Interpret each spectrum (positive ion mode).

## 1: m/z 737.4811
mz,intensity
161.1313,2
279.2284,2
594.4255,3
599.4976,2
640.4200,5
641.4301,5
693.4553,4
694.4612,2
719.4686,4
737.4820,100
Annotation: Best ion formula, uncertain: C40H66N4NaO7+. It comes off at 495 s.
Peak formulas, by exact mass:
161.1313: C12H17+
279.2284: C16H32NaO2+
640.4200: C38H58NO7+ (loss of C2H8N3Na)
719.4686: C40H64N4NaO6+ (loss of H2O)
737.4820: C40H66N4NaO7+ precursor

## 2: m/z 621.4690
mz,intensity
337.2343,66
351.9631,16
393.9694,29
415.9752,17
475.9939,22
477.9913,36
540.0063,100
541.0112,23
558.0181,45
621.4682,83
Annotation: Best ion formula, uncertain: C35H66NaO7+. Another ion of the same compound would help confirm this. Some main peaks are unassigned, so the spectrum may be mixed. It comes off at 503 s.

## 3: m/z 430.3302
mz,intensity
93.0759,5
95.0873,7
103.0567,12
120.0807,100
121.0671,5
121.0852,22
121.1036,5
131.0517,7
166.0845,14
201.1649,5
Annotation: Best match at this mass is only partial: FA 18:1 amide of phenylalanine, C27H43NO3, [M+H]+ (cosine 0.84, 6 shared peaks). Formula candidates: C27H44NO3+, score 0.44. By mass alone: 120.0807 C8H10N+. Often a marker: 120.0807 (phenylalanine immonium); isomers are possible. It comes off at 520 s.

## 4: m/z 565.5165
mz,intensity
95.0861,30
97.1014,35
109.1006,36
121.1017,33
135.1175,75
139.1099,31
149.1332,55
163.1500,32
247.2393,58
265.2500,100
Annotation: The ion is C36H69O4+. This scan alone may not settle the call. It comes off at 527 s.

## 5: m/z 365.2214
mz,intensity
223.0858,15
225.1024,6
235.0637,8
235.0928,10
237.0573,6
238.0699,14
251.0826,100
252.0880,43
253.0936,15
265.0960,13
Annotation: The ion is C23H29N2O2+. This scan alone may not settle the call. It comes off at 531 s.

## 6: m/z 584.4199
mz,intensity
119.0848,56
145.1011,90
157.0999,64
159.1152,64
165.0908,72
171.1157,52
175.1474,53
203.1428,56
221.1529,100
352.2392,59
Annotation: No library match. No confident formula. By mass alone: 171.1157 C13H15+, 165.0908 C10H13O2+, 145.1011 C11H13+, 119.0848 C9H11+. It comes off at 554 s.

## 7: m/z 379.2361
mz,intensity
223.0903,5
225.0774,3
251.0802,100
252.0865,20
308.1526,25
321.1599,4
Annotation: Tentatively 1,4-bis(pentylamino)anthracene-9,10-dione, CCCCCNc1ccc(NCCCCC)c2c1C(=O)c1ccccc1C2=O (C24H30N2O2, [M+H]+). Likely class: Anthracenes. It comes off at 555 s.
Possible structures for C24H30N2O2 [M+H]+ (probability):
1,4-bis(pentylamino)anthracene-9,10-dione, CCCCCNc1ccc(NCCCCC)c2c1C(=O)c1ccccc1C2=O 0.50
1,4-bis(3-methylbutylamino)anthracene-9,10-dione, CC(C)CCNc1ccc(NCCC(C)C)c2c1C(=O)c1ccccc1C2=O 0.10
none of these 0.40
Peak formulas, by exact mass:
251.0802: C15H11N2O2+

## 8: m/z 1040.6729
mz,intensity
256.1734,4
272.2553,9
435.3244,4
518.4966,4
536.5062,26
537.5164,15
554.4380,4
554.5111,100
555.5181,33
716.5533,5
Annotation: Best ion formula, uncertain: C52H98NO19+. Some main peaks are unassigned, so the spectrum may be mixed. It comes off at 558 s.

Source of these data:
Source: Mus musculus
MS platform: maXis
Preparation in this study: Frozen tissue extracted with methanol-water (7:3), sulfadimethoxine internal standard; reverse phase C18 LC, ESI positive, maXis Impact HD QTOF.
This injection: material: caecum; treatment: gavage of Glycocholic acid; extract: methanol-water (7:3); background: antibiotic treated (ampicillin, vancomycin, neomycin, metronidazole); method: C18 reverse phase, ESI positive, maXis Impact HD; health: healthy
Title: Antibiotic Mice All Tissue
